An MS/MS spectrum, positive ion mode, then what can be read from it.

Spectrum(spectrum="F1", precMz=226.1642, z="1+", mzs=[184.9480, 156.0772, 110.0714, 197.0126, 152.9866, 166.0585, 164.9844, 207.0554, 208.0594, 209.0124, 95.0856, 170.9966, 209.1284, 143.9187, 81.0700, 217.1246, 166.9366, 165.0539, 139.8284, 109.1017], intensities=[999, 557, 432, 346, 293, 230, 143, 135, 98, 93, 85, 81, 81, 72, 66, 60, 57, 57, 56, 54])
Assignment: By mass alone: 109.1017 C8H13+, 95.0856 C7H11+, 81.0700 C6H9+. No confident formula. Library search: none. Retention 92 s.

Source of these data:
Organism: Hylobates lar
MS platform: Q Exactive
Sample: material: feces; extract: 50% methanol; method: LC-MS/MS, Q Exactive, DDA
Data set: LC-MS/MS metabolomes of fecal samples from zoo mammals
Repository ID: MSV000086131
